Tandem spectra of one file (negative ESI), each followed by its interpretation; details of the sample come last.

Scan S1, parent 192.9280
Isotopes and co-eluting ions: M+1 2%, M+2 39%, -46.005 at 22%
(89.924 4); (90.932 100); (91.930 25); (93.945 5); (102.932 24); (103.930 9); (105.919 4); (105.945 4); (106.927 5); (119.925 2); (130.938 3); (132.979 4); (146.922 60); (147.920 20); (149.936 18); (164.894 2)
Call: Reads as inorganic or metal-containing ion. Elutes at 8.7 min. Collision energy 21.5.

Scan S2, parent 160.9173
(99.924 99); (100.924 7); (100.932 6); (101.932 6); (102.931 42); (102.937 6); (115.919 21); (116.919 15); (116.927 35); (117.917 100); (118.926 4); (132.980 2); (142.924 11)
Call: Reads as inorganic or metal-containing ion. The spectrum may be mixed. Elutes at 8.7 min. Collision energy 21.5.

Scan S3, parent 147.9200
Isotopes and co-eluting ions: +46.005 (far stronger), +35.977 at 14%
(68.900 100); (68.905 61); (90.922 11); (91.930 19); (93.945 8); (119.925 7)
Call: Reads as inorganic or metal-containing ion. Elutes at 8.7 min. Collision energy 21.5.

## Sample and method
Organism or sample type: Solanum lycopersicum
MS platform: Thermo Q Exactive Plus Orbitrap
Material: roots
Strain: Moneymaker
Extract: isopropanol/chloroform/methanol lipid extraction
Treatment: control (no waterlogging)
Method: C30 reversed phase, negative mode
Sample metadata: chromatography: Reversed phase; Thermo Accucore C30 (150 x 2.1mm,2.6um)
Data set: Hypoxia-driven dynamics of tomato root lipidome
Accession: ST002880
